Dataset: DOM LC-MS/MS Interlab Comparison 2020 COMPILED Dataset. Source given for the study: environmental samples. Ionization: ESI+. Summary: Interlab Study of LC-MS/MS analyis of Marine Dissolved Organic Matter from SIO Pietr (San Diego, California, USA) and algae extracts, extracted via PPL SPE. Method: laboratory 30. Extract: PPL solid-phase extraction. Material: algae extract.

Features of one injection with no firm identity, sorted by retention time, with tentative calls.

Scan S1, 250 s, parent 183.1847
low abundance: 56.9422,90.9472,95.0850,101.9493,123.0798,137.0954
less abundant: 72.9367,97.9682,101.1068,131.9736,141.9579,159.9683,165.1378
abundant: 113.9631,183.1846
Ion formula probably C11H23N2+. This ion alone may not settle the call. Some main peaks are unassigned, so the spectrum may be mixed.

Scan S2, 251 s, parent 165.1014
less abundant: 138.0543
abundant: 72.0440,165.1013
Likely Fenuron, CN(C)C(=O)Nc1ccccc1 or a close isomer (C9H12N2O, [M+H]+). Class: Benzene and substituted derivatives.
Possible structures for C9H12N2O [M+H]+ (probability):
- Fenuron, CN(C)C(=O)Nc1ccccc1 (43%)
- none of these (57%)
Fragment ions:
- m/z 72.0440 C3H6NO+
- m/z 165.1013 C9H13N2O+ (precursor)

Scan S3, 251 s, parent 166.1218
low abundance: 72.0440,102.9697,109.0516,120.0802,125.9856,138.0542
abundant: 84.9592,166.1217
Ion formula probably C10H16NO+.

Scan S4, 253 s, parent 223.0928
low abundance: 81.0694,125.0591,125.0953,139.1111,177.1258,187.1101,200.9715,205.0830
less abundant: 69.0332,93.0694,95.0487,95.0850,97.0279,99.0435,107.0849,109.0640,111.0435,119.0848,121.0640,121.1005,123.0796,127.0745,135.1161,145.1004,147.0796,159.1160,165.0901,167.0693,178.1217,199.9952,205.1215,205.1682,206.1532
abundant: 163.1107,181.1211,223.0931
Neutral losses: H2O to 205.0830. Fragments with one fitting formula: 139.1111 C9H15O+, 127.0745 C7H11O2+, 125.0953 C8H13O+, 125.0591 C7H9O2+, 123.0796 C8H11O+, 121.1005 C9H13+, 111.0435 C6H7O2+, 109.0640 C7H9O+, 107.0849 C8H11+, 99.0435 C5H7O2+, 97.0279 C5H5O2+, 95.0850 C7H11+, 95.0487 C6H7O+, 93.0694 C7H9+, 81.0694 C6H9+, 69.0332 C4H5O+. No confident formula. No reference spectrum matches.

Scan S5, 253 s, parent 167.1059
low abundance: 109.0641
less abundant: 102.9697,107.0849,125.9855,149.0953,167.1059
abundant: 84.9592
Ion formula probably C10H15O2+.

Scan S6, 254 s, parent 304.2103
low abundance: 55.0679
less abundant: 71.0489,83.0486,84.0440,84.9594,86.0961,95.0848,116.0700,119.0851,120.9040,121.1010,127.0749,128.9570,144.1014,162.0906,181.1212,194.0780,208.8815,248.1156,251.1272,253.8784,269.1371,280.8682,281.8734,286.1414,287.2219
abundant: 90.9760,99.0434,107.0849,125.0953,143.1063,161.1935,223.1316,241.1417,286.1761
Ion formula probably C15H30NO5+.
Fragment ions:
- m/z 71.0489 C4H7O+
- m/z 83.0486 C5H7O+
- m/z 84.0440 C4H6NO+
- m/z 86.0961 C5H12N+
- m/z 95.0848 C7H11+
- m/z 99.0434 C5H7O2+
- m/z 107.0849 C8H11+
- m/z 116.0700 C5H10NO2+
- m/z 119.0851 C9H11+
- m/z 121.1010 C9H13+
- m/z 125.0953 C8H13O+
- m/z 127.0749 C7H11O2+
- m/z 143.1063 C8H15O2+
- m/z 144.1014 C7H14NO2+
- m/z 162.0906 C10H12NO+
- m/z 223.1316 C13H19O3+
- m/z 241.1417 C13H21O4+

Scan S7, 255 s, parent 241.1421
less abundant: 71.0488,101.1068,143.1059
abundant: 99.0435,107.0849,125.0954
C13H21O4+; most likely C13H20O4 as [M+H]+. No structure assigned.
Possible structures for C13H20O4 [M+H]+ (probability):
- 6,6-dimethylundecane-2,5,7,10-tetrone, CC(=O)CCC(=O)C(C)(C)C(=O)CCC(C)=O (in silico) (13%)
- tridecane-2,5,9,12-tetrone, CC(=O)CCC(=O)CCCC(=O)CCC(C)=O (8%)
- CC12CCC3(OO1)C(C)(C)CCC(=O)C3(C)O2 (3%)
- none of these (76%)
Fragment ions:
- m/z 71.0488 C4H7O+
- m/z 99.0435 C5H7O2+
- m/z 107.0849 C8H11+
- m/z 125.0954 C8H13O+
- m/z 143.1059 C8H15O2+

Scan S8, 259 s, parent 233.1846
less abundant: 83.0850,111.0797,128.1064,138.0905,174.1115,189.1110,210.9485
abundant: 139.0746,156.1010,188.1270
C11H25N2O3+; most likely C11H21NO3 as [M+NH4]+. No structure assigned.
Fragment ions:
- m/z 83.0850 C6H11+
- m/z 111.0797 C7H11O+
- m/z 128.1064 C7H14NO+
- m/z 138.0905 C8H12NO+
- m/z 156.1010 C8H14NO2+
- m/z 174.1115 C8H16NO3+
- m/z 188.1270 C9H18NO3+

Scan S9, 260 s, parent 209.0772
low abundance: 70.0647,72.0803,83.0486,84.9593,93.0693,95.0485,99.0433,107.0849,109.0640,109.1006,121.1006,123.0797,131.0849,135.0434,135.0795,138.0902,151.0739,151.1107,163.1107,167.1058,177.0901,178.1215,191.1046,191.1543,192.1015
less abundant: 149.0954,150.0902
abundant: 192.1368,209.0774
Ion formula probably C9H14NaO4+. This ion alone may not settle the call.

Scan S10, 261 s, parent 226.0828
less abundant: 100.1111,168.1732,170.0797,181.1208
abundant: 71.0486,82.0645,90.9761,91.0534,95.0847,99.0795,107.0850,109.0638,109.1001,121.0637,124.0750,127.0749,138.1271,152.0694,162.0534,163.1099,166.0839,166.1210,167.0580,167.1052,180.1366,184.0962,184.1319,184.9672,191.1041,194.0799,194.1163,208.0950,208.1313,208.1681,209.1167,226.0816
Ion formula probably C9H17KNO3+. This ion alone may not settle the call.

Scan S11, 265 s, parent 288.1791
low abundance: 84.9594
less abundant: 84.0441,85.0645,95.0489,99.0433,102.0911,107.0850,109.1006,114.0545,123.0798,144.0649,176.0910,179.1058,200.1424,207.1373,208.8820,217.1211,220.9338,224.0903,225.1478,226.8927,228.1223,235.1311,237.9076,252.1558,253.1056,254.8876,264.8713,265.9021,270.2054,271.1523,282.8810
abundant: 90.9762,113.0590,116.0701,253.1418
Ion formula probably C14H26NO5+.
Fragment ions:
- m/z 84.0441 C4H6NO+
- m/z 85.0645 C5H9O+
- m/z 95.0489 C6H7O+
- m/z 99.0433 C5H7O2+
- m/z 102.0911 C5H12NO+
- m/z 107.0850 C8H11+
- m/z 109.1006 C8H13+
- m/z 113.0590 C6H9O2+
- m/z 114.0545 C5H8NO2+
- m/z 116.0701 C5H10NO2+
- m/z 123.0798 C8H11O+
- m/z 144.0649 C6H10NO3+
- m/z 176.0910 C7H14NO4+
- m/z 179.1058 C11H15O2+
- m/z 207.1373 C13H19O2+
- m/z 217.1211 C14H17O2+
- m/z 225.1478 C13H21O3+
- m/z 228.1223 C11H18NO4+
- m/z 235.1311 C14H19O3+
- m/z 253.1418 C14H21O4+
- m/z 271.1523 C14H23O5+

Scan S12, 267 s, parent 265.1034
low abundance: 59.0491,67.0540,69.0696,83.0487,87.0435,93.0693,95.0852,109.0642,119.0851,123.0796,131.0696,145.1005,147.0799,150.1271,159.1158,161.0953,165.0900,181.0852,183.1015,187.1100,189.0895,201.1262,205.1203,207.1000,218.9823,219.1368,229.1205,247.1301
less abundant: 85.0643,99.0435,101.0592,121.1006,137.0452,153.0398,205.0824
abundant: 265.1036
C12H18NaO5+; most likely C12H18O5 as [M+Na]+. No structure assigned. This scan alone may not settle the call.
Fragment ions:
- m/z 59.0491 C3H7O+
- m/z 67.0540 C5H7+
- m/z 69.0696 C5H9+
- m/z 83.0487 C5H7O+
- m/z 85.0643 C5H9O+
- m/z 87.0435 C4H7O2+
- m/z 93.0693 C7H9+
- m/z 95.0852 C7H11+
- m/z 99.0435 C5H7O2+
- m/z 101.0592 C5H9O2+
- m/z 109.0642 C7H9O+
- m/z 119.0851 C9H11+
- m/z 121.1006 C9H13+
- m/z 123.0796 C8H11O+
- m/z 131.0696 C6H11O3+
- m/z 145.1005 C11H13+
- m/z 147.0799 C10H11O+
- m/z 161.0953 C11H13O+
- m/z 165.0900 C10H13O2+
- m/z 181.0852 C10H13O3+
- m/z 183.1015 C10H15O3+
- m/z 189.0895 C12H13O2+
- m/z 205.0824 C10H14NaO3+
- m/z 207.1000 C12H15O3+
- m/z 265.1036 C12H18NaO5+ (precursor)

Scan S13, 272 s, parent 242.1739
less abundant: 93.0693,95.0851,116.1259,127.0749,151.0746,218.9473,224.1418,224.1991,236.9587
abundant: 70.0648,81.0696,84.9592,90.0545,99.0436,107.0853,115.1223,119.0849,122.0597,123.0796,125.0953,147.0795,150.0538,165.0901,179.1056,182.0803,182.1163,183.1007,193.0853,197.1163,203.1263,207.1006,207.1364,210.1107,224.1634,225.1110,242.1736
C13H24NO3+; most likely C13H23NO3 as [M+H]+. No structure assigned.
Fragment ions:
- m/z 70.0648 C4H8N+
- m/z 81.0696 C6H9+
- m/z 90.0545 C3H8NO2+
- m/z 93.0693 C7H9+
- m/z 95.0851 C7H11+
- m/z 99.0436 C5H7O2+
- m/z 107.0853 C8H11+
- m/z 119.0849 C9H11+
- m/z 122.0597 C7H8NO+
- m/z 123.0796 C8H11O+
- m/z 125.0953 C8H13O+
- m/z 127.0749 C7H11O2+
- m/z 147.0795 C10H11O+
- m/z 165.0901 C10H13O2+
- m/z 179.1056 C11H15O2+
- m/z 182.1163 C10H16NO2+
- m/z 183.1007 C10H15O3+
- m/z 197.1163 C11H17O3+
- m/z 207.1364 C13H19O2+
- m/z 224.1634 C13H22NO2+
- m/z 242.1736 C13H24NO3+ (precursor)

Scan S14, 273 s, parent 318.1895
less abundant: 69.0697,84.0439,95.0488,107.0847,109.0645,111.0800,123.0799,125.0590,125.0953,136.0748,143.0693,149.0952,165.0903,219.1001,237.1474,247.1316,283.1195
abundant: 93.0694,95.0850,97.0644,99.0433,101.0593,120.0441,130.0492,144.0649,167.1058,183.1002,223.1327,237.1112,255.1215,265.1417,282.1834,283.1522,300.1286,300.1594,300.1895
Ion formula probably C15H28NO6+.
Possible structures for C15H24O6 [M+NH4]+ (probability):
- CC1CCC2C(C)(O)C(O)OC3OC4(C)CCC1C32OO4 (14%)
- none of these (86%)
Fragment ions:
- m/z 69.0697 C5H9+
- m/z 84.0439 C4H6NO+
- m/z 93.0694 C7H9+
- m/z 95.0488 C6H7O+
- m/z 95.0850 C7H11+
- m/z 97.0644 C6H9O+
- m/z 99.0433 C5H7O2+
- m/z 101.0593 C5H9O2+
- m/z 107.0847 C8H11+
- m/z 109.0645 C7H9O+
- m/z 111.0800 C7H11O+
- m/z 120.0441 C7H6NO+
- m/z 123.0799 C8H11O+
- m/z 125.0590 C7H9O2+
- m/z 125.0953 C8H13O+
- m/z 130.0492 C5H8NO3+
- m/z 136.0748 C8H10NO+
- m/z 143.0693 C7H11O3+
- m/z 144.0649 C6H10NO3+
- m/z 149.0952 C10H13O+
- m/z 165.0903 C10H13O2+
- m/z 167.1058 C10H15O2+
- m/z 183.1002 C10H15O3+
- m/z 219.1001 C13H15O3+
- m/z 223.1327 C13H19O3+
- m/z 237.1112 C13H17O4+
- m/z 237.1474 C14H21O3+
- m/z 247.1316 C15H19O3+
- m/z 255.1215 C13H19O5+
- m/z 265.1417 C15H21O4+
- m/z 283.1522 C15H23O5+

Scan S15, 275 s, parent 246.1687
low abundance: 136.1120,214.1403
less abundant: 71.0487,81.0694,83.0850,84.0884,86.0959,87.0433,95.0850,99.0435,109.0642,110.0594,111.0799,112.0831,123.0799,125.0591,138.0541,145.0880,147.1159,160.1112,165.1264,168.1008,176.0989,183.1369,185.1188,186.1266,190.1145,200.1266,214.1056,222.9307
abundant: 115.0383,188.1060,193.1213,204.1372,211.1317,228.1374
C12H24NO4+; most likely C12H20O4 as [M+NH4]+. No structure assigned.
Fragment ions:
- m/z 71.0487 C4H7O+
- m/z 81.0694 C6H9+
- m/z 83.0850 C6H11+
- m/z 87.0433 C4H7O2+
- m/z 95.0850 C7H11+
- m/z 99.0435 C5H7O2+
- m/z 109.0642 C7H9O+
- m/z 111.0799 C7H11O+
- m/z 115.0383 C5H7O3+
- m/z 123.0799 C8H11O+
- m/z 125.0591 C7H9O2+
- m/z 147.1159 C11H15+
- m/z 160.1112 C11H14N+
- m/z 165.1264 C11H17O+
- m/z 168.1008 C9H14NO2+
- m/z 183.1369 C11H19O2+
- m/z 193.1213 C12H17O2+
- m/z 200.1266 C10H18NO3+
- m/z 211.1317 C12H19O3+

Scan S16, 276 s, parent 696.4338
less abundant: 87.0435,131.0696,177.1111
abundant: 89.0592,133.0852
[M+NH4]+ of C30H62O16, probably HO-PEG15-OH, OCCOCCOCCOCCOCCOCCOCCOCCOCCOCCOCCOCCOCCOCCOCCO. Class: Organooxygen compounds.
Possible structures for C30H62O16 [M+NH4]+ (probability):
- HO-PEG15-OH, OCCOCCOCCOCCOCCOCCOCCOCCOCCOCCOCCOCCOCCOCCOCCO (89%)
- none of these (11%)
Fragment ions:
- m/z 87.0435 C4H7O2+
- m/z 89.0592 C4H9O2+
- m/z 131.0696 C6H11O3+
- m/z 133.0852 C6H13O3+
- m/z 177.1111 C8H17O4+
